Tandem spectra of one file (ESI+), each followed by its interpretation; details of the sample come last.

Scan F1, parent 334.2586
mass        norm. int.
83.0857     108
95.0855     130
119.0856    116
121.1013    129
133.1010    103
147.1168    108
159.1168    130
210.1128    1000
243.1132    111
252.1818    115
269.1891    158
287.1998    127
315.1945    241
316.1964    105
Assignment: Small ions: 121.1013 C9H13+, 119.0856 C9H11+, 95.0855 C7H11+. No confident formula. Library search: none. Observed at 203 s.

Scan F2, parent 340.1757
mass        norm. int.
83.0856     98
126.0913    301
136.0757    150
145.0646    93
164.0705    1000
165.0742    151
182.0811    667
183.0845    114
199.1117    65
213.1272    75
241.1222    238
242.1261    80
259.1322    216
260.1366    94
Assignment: Tentative composition C17H26NO6+. Observed at 207 s.

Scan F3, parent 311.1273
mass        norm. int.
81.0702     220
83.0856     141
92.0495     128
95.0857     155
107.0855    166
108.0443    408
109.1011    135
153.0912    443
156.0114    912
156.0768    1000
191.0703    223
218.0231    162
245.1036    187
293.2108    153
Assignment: Tentative composition C19H19O4+. The call may need more than this one scan. Observed at 212 s.

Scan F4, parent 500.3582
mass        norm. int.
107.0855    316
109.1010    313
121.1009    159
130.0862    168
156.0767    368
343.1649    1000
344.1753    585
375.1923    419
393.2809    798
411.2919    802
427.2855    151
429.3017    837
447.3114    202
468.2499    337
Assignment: Likely formula C27H46O7 ([M+NH4]+, ion C27H50NO7+). Observed at 220 s.

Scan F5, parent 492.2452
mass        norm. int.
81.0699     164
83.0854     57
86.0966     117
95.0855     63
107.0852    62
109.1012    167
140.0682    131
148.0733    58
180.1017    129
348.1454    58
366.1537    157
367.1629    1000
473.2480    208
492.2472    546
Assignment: Small ions: 109.1012 C8H13+, 86.0966 C5H12N+, 81.0699 C6H9+. No confident formula. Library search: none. Observed at 223 s.

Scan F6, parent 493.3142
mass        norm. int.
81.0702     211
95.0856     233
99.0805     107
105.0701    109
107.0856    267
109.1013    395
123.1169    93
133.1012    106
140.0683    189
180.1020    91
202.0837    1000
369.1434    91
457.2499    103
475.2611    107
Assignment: Tentative composition C28H45O7+. Another ion of the same compound would help confirm this. Observed at 226 s.

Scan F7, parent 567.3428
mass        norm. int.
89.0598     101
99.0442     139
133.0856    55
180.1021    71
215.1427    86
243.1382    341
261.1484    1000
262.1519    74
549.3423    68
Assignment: Small ions: 99.0442 C5H7O2+, 89.0598 C4H9O2+. Formula candidates: C33H47N2O6+ (score 0.31, explains 92%). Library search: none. Observed at 241 s.

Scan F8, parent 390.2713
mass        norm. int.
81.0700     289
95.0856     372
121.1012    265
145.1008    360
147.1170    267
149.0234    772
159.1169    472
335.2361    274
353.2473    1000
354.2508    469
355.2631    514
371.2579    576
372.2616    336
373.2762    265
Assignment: Mass differences fit H2O to 372.2616. [M+H-2H2O]+ of C24H40O6; probably CC(CCC(=O)O)C1CCC2C3C(O)C(O)C4CC(O)CCC4(C)C3CC(O)C12C or a near isomer. Class: Steroids and steroid derivatives. What was isolated is the M+1 isotope of that ion. Observed at 250 s.

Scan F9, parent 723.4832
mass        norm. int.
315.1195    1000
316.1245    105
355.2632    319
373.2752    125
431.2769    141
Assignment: Formula candidates: C36H73N2O8P2+ (score 0.13, explains 93%). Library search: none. Observed at 264 s.

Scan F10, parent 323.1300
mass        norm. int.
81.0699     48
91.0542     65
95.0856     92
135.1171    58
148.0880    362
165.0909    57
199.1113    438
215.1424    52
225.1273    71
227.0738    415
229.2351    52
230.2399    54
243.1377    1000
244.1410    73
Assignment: Small ions: 135.1171 C10H15+, 95.0856 C7H11+, 91.0542 C7H7+. Formula candidates: C17H23O4S+ (score 0.39, explains 86%). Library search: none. Observed at 264 s.

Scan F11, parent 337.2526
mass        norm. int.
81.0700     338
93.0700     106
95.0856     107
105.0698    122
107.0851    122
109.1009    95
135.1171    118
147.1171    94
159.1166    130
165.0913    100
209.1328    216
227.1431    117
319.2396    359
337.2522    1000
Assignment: Tentative composition C24H33O+. This scan alone may not settle the call. Observed at 265 s.

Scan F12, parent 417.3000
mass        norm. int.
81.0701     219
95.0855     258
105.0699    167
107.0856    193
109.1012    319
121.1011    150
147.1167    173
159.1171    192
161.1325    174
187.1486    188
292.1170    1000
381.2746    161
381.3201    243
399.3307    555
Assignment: Tentative composition C26H41O4+. Observed at 288 s.

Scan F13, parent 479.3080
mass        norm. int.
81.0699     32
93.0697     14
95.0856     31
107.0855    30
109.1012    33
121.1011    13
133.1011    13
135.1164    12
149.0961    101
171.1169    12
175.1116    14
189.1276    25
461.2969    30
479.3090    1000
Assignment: Mass differences fit H2O to 461.2969. Small ions: 149.0961 C10H13O+, 109.1012 C8H13+, 81.0699 C6H9+. Formula candidates: C21H43N4O8+ (score 0.19, explains 93%). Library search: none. Observed at 293 s.

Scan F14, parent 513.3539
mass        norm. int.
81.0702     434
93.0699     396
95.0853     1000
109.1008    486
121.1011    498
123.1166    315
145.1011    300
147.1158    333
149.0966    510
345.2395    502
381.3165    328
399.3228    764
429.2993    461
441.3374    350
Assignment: Small ions: 149.0966 C10H13O+, 121.1011 C9H13+, 95.0853 C7H11+. Formula candidates: C30H50NaO5+ (score 0.26, explains 84%). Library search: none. Observed at 303 s.

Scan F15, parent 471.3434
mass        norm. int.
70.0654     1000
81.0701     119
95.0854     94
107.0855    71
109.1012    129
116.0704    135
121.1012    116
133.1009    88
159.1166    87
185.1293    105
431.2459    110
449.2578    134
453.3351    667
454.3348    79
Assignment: Tentative composition C25H47N2O6+. Observed at 312 s.

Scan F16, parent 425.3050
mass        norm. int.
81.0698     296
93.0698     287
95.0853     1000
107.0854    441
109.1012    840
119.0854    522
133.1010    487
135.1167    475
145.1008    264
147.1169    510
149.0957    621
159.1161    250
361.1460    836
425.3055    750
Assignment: Tentative composition C28H41O3+. Observed at 314 s.

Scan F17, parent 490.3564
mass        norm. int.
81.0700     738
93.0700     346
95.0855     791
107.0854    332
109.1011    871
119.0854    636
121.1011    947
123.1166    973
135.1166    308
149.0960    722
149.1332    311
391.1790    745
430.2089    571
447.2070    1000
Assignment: Small ions: 123.1166 C9H15+, 121.1011 C9H13+, 109.1011 C8H13+. No confident formula. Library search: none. Observed at 323 s.

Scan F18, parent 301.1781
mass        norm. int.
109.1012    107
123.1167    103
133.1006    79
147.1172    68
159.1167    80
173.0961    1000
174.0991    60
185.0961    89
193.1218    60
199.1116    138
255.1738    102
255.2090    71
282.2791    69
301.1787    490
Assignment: Mass differences fit CH2O2 to 255.1738. [M+H]+ of C19H24O3; a weak lead is Angustanoic acid G, CC(=O)c1ccc2c(c1)CCC1C(C)(C(=O)O)CCCC21C or something close to it. Class: Prenol lipids. Observed at 341 s.
Candidates for C19H24O3 [M+H]+, with the chance of each: 39% Angustanoic acid G, CC(=O)c1ccc2c(c1)CCC1C(C)(C(=O)O)CCCC21C; 6% COC(=O)C1(C)CCCC2(C)c3cc(C)ccc3C(=O)CC12; 55% other

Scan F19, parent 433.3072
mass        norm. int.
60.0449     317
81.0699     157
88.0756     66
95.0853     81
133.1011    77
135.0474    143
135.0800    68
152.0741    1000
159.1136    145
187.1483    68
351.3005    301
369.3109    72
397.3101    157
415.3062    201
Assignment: Small ions: 95.0853 C7H11+, 81.0699 C6H9+, 60.0449 C2H6NO+. No confident formula. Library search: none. Observed at 351 s.

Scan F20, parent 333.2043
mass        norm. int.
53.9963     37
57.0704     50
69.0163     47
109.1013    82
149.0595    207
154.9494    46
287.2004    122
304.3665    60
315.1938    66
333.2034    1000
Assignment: Mass differences fit H2O to 315.1938. Small ions: 109.1013 C8H13+, 57.0704 C4H9+. Formula candidates: C20H29O4+ (score 0.79, explains 54%). The first would be C20H28O4 as [M+H]+. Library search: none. Observed at 361 s.

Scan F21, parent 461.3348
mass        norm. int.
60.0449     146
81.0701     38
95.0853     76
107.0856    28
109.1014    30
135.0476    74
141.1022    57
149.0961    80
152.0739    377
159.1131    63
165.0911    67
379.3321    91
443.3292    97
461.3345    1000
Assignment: Small ions: 149.0961 C10H13O+, 95.0853 C7H11+, 60.0449 C2H6NO+. No confident formula. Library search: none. Observed at 389 s.

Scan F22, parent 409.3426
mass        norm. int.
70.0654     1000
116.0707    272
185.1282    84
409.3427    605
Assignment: Tentative composition C24H45N2O3+. Observed at 397 s.

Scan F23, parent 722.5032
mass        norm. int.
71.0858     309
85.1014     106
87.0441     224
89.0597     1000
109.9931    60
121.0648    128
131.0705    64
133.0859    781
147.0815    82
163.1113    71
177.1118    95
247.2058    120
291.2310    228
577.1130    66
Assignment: [M+NH4]+ of C37H68O12; a weak lead is CCCCCCCCCc1ccc(OCCOCCOCCOCCOCCOCCOCCOCCOCCOCCOCCO)cc1 or something close to it. Class: Phenol ethers. Observed at 402 s.
Candidates for C37H68O12 [M+NH4]+, with the chance of each: 20% CCCCCCCCCc1ccc(OCCOCCOCCOCCOCCOCCOCCOCCOCCOCCOCCO)cc1; 11% CCCCCCC(C)(C)c1ccc(OCCOCCOCCOCCOCCOCCOCCOCCOCCOCCOCCO)cc1; 6% CCC(C)CCC(CC)c1ccc(OCCOCCOCCOCCOCCOCCOCCOCCOCCOCCOCCO)cc1; 63% other

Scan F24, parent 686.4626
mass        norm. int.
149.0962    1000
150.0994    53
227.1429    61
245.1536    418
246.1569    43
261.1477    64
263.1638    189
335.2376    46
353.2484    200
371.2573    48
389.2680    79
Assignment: Tentative composition C40H64NO8+. Observed at 405 s.

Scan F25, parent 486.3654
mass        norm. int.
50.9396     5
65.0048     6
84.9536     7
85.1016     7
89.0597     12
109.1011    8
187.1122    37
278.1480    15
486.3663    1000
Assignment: Small ions: 109.1011 C8H13+, 89.0597 C4H9O2+, 85.1016 C6H13+. No confident formula. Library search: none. Observed at 407 s.

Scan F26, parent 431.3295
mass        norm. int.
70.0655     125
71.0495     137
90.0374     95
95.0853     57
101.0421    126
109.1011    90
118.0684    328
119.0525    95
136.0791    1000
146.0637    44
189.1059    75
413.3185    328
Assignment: Mass differences fit H2O to 413.3185. Small ions: 109.1011 C8H13+, 71.0495 C4H7O+, 70.0655 C4H8N+. Formula candidates: C23H47N2O3S+ (score 0.49, explains 100%). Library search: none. Observed at 425 s.

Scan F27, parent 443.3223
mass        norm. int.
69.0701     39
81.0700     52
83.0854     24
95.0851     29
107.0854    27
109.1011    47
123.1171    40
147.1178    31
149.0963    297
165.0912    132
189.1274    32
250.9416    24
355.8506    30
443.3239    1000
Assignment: Small ions: 149.0963 C10H13O+, 109.1011 C8H13+, 81.0700 C6H9+. No confident formula. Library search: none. Observed at 428 s.

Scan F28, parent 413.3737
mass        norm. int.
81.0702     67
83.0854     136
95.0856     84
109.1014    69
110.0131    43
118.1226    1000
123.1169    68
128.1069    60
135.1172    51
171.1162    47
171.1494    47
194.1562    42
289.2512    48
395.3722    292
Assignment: Likely formula C24H48N2O3 ([M+H]+, ion C24H49N2O3+). Class: Carboxylic acids and derivatives. Observed at 446 s.

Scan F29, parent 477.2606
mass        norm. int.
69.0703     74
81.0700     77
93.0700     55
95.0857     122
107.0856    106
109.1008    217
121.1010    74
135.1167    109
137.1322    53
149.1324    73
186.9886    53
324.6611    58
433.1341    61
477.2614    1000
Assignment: Small ions: 135.1167 C10H15+, 109.1008 C8H13+, 95.0857 C7H11+. Formula candidates: C23H42O8P+ (score 0.65, explains 81%); C26H41N2O2S2+ (score 0.14, explains 87%); C28H38NaO5+ (score 0.08, explains 81%). The first would be C23H41O8P as [M+H]+. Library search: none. Observed at 454 s.

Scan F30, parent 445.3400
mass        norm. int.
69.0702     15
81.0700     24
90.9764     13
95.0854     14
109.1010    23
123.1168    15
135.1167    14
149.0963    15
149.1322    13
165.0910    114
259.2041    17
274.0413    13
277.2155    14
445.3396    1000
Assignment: Small ions: 149.0963 C10H13O+, 109.1010 C8H13+, 81.0700 C6H9+. Formula candidates: C27H45N2O3+ (score 0.09, explains 61%). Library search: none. Observed at 460 s.

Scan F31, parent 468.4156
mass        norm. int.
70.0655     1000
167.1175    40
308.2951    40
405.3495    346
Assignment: Small ions: 70.0655 C4H8N+. Formula candidates: C27H54N3O3+ (score 0.73, explains 86%). The first would be C27H53N3O3 as [M+H]+. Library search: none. Observed at 463 s.

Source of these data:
Source: Rattus norvegicus
Mass spectrometer: maXis
Sample: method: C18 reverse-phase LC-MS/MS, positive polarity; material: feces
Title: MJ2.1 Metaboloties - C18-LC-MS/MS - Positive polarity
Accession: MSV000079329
